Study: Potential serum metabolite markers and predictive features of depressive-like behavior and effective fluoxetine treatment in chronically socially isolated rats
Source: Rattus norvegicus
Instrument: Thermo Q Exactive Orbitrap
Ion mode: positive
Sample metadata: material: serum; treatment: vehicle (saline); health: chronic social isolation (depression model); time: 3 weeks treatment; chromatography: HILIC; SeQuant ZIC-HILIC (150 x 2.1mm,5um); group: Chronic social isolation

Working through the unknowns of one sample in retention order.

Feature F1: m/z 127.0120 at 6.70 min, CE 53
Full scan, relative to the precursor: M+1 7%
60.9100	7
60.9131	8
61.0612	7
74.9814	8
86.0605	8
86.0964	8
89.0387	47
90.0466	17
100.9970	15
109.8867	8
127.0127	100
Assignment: No confident formula. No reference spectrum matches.

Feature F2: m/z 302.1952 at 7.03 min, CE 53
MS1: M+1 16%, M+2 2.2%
55.0547	6	C4H7+
58.0656	26	C3H8N+
62.0605	8	C2H8NO+
67.0545	9	C5H7+
79.0545	19	C6H7+
81.0701	50	C6H9+
84.0811	55	C5H10N+
85.0647	5	C5H9O+
91.9515	15
95.0860	5	C7H11+
102.0917	100	C5H12NO+
123.1172	18	C9H15+ loss of C6H13NO5
302.1972	60	precursor
Assignment: Likely formula C15H27NO5 ([M+H]+, ion C15H28NO5+).
Candidates for C15H27NO5 [M+H]+, with the chance of each: CC1(C)CC(OC(=O)CCC(=O)O)CC(C)(C)N1CCO 0.11; CC1(C)CC(O)CC(C)(C)N1CCOC(=O)CCC(=O)O 0.04; not listed 0.85

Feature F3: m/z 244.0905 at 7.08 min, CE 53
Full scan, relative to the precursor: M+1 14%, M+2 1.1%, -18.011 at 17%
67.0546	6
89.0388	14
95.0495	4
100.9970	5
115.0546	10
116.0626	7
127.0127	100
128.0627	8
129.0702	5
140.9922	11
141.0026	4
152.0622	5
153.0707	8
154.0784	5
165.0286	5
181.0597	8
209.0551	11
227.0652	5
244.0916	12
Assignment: Precursor loses H2O + NH3 to 209.0551. No confident formula. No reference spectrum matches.

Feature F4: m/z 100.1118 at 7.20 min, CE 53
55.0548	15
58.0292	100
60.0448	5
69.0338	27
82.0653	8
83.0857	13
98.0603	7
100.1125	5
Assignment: Composition C6H14N+; not identified further. The spectrum may be mixed.

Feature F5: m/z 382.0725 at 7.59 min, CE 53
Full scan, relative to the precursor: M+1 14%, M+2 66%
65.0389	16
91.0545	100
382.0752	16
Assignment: Ranked ion formulas (unconfirmed): C12H20N3O7S2+ (75% of fragment height); C11H16N3O12+ (68% of fragment height). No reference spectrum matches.

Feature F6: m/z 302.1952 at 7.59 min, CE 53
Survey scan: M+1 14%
53.0295	4
55.0183	35	C3H3O+
55.0547	10	C4H7+
57.0703	23	C4H9+
58.0655	11	C3H8N+
62.0605	6	C2H8NO+
67.0546	13	C5H7+
73.0287	23	C3H5O2+
79.0544	7	C6H7+
81.0701	19	C6H9+
84.0810	26	C5H10N+
85.0286	8	C4H5O2+
85.0651	27	C5H9O+
88.9228	5
91.9496	7
99.0442	41	C5H7O2+
99.0807	5	C6H11O+
101.0235	17	C4H5O3+
102.0916	14	C5H12NO+
102.9051	5
120.1467	5
123.1175	5	C9H15+ loss of C6H13NO5
134.1059	5
145.0499	49	C6H9O4+ loss of C9H19NO
162.0773	11	C6H12NO4+ loss of C9H16O
202.1083	46	C9H16NO4+ loss of C6H12O
203.9199	5
225.8201	5
302.1971	100	precursor
Assignment: Tentatively CC1(C)CC(O)CC(C)(C)N1CCOC(=O)CCC(=O)O (C15H27NO5, [M+H]+).
Candidates for C15H27NO5 [M+H]+, with the chance of each: CC1(C)CC(O)CC(C)(C)N1CCOC(=O)CCC(=O)O 0.59; CC1(C)CC(O)CC(C)(C)N1CCOC(=O)CCOC=O 0.04; not listed 0.37

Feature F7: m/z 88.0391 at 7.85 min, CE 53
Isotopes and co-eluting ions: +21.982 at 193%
58.0657	5
70.0654	16
71.0131	100	C3H3O2+ loss of NH3
71.0607	8
88.0396	18	precursor
Assignment: Composition C3H6NO2+; not identified further. A better scan would help confirm this.

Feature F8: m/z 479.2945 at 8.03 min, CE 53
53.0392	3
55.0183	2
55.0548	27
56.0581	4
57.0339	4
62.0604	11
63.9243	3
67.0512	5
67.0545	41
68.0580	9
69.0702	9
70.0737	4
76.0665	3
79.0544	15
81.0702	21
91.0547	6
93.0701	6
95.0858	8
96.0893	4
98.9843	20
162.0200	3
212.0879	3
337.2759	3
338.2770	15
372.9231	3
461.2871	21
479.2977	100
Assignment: Probably LPE 18:2, C23H44NO7P, as [M+H]+. The selected precursor is its M+1 isotope peak.

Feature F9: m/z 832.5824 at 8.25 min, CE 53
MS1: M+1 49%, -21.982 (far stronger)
58.0656	5	C3H8N+
60.0812	21	C3H10N+
71.0732	68
86.0966	90	C5H12N+
98.9845	100
104.1072	8	C5H14NO+
125.0002	51
184.0738	35
832.5864	43	precursor
Assignment: Probably PC 38:4, C46H84NO8P, as [M+Na]+. This ion alone may not settle the call.

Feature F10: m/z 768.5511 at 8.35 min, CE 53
56.0500	14	C3H6N+
58.0655	5	C3H8N+
60.0812	25	C3H10N+
71.0732	70
86.0967	94	C5H12N+
98.9845	100	H4O4P+
104.1072	8	C5H14NO+
125.0002	57	C2H6O4P+
184.0738	42	C5H15NO4P+
Assignment: Best ion formula, uncertain: C43H79NO8P+. Likely class: Glycerophospholipids. The spectrum may be mixed.

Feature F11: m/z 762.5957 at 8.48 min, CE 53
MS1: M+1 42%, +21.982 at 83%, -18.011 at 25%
56.0499	12	C3H6N+
58.0655	6	C3H8N+
60.0812	21	C3H10N+
71.0732	66
86.0966	89	C5H12N+
87.1000	5
98.9844	100	H4O4P+
104.1073	8	C5H14NO+
125.0001	53	C2H6O4P+
184.0738	40	C5H15NO4P+
762.6000	46	precursor
Assignment: Probably PC 34:0, C42H84NO8P, as [M+H]+. A better scan would help confirm this.

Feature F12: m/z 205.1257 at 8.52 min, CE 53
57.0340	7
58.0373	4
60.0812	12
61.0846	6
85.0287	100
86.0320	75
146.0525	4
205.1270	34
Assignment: Composition C9H18NO4+; not identified further. The selected precursor is its M+1 isotope peak.

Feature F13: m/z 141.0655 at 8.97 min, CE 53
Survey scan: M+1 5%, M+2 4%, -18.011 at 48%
54.0344	6	C3H4N+ loss of C3H5NO2
68.0498	10	C4H6N+ loss of C2H3NO2
81.0450	100	C4H5N2+ loss of C2H4O2
95.0607	33	C5H7N2+ loss of CH2O2
100.0760	8
123.0557	57	C6H7N2O+ loss of H2O
141.0663	9	precursor
Assignment: Tentatively imidazole propionate, O=C(O)CCc1c[nH]cn1 (C6H8N2O2, [M+H]+). Likely class: Azoles.
Candidates for C6H8N2O2 [M+H]+, with the chance of each: imidazole propionate, O=C(O)CCc1c[nH]cn1 0.52; 2-(1,2-dihydropyrazin-2-yl)acetic acid, O=C(O)CC1C=NC=CN1 0.05; not listed 0.43

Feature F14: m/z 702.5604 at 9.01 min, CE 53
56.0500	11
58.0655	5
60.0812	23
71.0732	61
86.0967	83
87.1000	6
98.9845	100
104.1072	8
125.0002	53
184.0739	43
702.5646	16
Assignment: A weak lead: SM 34:2;O2, C39H77N2O6P, [M+H]+. The selected precursor is its M+1 isotope peak.

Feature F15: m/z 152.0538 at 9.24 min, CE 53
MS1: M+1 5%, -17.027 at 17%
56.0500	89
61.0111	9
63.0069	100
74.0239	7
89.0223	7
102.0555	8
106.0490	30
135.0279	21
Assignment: Precursor loses NH3 to 135.0279, CH2O2 to 106.0490. No confident formula. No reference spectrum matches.
